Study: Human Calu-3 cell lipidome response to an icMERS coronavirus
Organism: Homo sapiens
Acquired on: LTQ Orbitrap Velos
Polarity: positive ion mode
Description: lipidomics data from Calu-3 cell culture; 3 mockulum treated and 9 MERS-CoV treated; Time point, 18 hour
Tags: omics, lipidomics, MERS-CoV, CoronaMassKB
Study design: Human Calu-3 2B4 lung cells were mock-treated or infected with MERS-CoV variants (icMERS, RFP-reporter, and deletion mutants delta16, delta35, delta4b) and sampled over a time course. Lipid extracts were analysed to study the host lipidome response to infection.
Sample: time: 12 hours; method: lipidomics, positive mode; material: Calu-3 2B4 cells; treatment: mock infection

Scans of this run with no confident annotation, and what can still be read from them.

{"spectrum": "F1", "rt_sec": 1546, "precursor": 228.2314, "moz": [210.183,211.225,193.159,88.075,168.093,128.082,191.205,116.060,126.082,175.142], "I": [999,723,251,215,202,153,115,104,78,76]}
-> Ion formula probably C14H30NO+. Much of the strong signal is not assigned to this ion.

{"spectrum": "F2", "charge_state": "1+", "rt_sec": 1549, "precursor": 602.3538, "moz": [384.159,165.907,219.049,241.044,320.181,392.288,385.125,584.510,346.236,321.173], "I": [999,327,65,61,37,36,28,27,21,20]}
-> Composition C34H49N3NaO5+; not identified further. A better scan would help confirm this.

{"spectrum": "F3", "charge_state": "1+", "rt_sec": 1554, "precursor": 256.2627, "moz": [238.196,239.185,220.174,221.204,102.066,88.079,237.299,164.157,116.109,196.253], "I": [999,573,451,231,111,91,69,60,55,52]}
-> Ion formula probably C16H34NO+. Much of the strong signal is not assigned to this ion.

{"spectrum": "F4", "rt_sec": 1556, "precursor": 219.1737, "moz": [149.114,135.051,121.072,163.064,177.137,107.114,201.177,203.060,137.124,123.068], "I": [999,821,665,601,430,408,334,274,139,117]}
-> Ion formula probably C15H23O+. A better scan would help confirm this. Much of the strong signal is not assigned to this ion.

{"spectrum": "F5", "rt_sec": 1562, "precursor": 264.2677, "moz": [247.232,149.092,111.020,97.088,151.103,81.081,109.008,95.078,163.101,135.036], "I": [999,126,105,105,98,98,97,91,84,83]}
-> Ion formula probably C18H34N+. Another ion of the same compound would help confirm this. Much of the strong signal is not assigned to this ion.

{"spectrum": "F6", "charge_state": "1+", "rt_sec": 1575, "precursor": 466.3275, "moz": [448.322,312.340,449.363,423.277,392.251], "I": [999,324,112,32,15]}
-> Composition C23H49NO6P+; not identified further. A better scan would help confirm this.

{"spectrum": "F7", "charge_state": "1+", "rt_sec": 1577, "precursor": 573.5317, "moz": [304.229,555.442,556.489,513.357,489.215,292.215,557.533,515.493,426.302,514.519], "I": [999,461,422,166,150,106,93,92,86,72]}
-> Composition C35H70N2NaO2+; not identified further. Another ion of the same compound would help confirm this.

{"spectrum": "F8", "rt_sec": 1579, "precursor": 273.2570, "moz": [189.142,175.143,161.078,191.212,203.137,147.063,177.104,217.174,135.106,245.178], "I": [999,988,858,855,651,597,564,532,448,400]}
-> Composition C20H33+; not identified further. A better scan would help confirm this. Much of the strong signal is not assigned to this ion.

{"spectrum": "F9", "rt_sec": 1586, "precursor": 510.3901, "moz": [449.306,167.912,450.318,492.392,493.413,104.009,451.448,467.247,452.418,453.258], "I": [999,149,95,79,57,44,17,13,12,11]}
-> Composition C26H57NO6P+; not identified further. A better scan would help confirm this. Much of the strong signal is not assigned to this ion.

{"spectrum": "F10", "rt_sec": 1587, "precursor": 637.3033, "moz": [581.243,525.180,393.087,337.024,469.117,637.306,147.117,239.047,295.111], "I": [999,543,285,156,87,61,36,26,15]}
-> Precursor loses C4H8 to 581.243. Formula candidates: C27H50NaO15+ 0.48.

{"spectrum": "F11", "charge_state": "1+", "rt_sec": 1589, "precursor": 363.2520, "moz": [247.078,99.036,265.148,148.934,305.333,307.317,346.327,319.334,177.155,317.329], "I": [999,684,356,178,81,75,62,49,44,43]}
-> Ion formula probably C22H35O4+. Much of the strong signal is not assigned to this ion.

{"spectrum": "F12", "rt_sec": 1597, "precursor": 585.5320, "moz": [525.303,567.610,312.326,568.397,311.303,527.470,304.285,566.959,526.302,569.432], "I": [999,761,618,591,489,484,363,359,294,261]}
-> Ion formula probably C36H70N2NaO2+. Another ion of the same compound would help confirm this.

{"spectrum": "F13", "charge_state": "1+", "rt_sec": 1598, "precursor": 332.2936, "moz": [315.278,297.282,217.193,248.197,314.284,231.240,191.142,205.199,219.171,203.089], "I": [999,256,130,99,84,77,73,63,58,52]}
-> Composition C22H38NO+; not identified further. A better scan would help confirm this. Much of the strong signal is not assigned to this ion.

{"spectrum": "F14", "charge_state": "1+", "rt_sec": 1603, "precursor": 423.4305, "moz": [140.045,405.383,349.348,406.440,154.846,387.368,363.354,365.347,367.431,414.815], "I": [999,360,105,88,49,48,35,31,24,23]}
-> Ion formula probably C27H55N2O+. A better scan would help confirm this. Much of the strong signal is not assigned to this ion.

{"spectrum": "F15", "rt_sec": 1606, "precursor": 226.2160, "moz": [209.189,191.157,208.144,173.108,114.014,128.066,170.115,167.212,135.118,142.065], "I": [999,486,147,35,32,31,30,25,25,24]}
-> Composition C14H28NO+; not identified further. A better scan would help confirm this.

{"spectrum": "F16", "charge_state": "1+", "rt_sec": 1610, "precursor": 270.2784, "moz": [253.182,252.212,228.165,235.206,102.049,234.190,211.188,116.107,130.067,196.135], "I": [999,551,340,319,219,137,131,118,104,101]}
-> Ion formula probably C17H36NO+. A better scan would help confirm this.

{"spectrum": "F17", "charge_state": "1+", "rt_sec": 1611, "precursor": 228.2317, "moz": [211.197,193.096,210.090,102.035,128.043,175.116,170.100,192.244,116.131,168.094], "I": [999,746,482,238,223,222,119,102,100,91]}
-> Ion formula probably C14H30NO+. A better scan would help confirm this. Much of the strong signal is not assigned to this ion.

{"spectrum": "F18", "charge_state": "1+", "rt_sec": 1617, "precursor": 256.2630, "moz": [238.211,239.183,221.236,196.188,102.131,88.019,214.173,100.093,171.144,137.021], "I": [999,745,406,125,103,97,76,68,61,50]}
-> Ion formula probably C16H34NO+. A better scan would help confirm this. Much of the strong signal is not assigned to this ion.

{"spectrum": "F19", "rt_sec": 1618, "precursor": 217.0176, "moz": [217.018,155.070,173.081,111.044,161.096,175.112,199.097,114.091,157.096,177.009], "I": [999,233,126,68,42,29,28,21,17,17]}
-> By mass alone: 111.044 C6H7O2+.

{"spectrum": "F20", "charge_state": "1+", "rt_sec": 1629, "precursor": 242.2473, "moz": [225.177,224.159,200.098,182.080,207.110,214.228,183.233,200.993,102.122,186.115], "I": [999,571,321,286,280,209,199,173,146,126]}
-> Composition C15H32NO+; not identified further. A better scan would help confirm this. Much of the strong signal is not assigned to this ion.

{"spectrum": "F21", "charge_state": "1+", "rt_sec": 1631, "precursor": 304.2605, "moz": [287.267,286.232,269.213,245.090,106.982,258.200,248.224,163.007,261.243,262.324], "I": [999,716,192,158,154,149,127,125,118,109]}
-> Ion formula probably C18H35NNaO+. Another ion of the same compound would help confirm this.

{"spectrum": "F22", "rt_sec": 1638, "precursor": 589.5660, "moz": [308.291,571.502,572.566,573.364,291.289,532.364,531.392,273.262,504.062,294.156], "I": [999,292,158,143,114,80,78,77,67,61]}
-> Ion formula probably C38H73N2O2+. Much of the strong signal is not assigned to this ion.

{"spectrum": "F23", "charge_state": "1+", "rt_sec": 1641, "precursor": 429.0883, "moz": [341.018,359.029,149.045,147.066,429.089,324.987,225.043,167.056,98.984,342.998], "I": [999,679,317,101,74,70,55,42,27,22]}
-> Reads as siloxane background ion.

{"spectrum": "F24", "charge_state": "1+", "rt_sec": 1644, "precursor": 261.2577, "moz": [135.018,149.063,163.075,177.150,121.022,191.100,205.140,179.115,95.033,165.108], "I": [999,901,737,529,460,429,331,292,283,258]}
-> Composition C19H33+; not identified further. A better scan would help confirm this. Much of the strong signal is not assigned to this ion.

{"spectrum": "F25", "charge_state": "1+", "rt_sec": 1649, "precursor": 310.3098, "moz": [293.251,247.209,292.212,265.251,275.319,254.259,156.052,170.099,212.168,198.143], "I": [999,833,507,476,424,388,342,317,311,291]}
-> Ion formula probably C20H40NO+. Much of the strong signal is not assigned to this ion.

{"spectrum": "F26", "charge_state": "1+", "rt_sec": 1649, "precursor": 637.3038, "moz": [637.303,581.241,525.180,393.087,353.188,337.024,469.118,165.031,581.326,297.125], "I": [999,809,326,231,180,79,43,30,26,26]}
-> Formula candidates: C33H51O8P2+ 0.21.

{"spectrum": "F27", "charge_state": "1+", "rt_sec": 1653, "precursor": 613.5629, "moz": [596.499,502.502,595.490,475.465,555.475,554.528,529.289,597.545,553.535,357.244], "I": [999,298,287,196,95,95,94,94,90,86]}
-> Ion formula probably C38H74N2NaO2+. Another ion of the same compound would help confirm this. Much of the strong signal is not assigned to this ion.

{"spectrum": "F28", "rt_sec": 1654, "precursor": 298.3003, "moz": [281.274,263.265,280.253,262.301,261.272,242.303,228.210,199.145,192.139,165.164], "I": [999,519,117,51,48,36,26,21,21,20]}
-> Precursor loses NH3 to 281.274, H2O + NH3 to 263.265.

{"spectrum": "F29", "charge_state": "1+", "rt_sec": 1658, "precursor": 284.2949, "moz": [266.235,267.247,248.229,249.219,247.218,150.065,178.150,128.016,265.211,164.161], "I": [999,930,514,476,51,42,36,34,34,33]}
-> Ion formula probably C18H38NO+. A better scan would help confirm this. Much of the strong signal is not assigned to this ion.

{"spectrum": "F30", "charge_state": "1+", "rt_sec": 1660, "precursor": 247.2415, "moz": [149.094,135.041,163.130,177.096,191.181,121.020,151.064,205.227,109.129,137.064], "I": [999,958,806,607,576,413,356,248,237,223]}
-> Composition C18H31+; not identified further. A better scan would help confirm this. Much of the strong signal is not assigned to this ion.
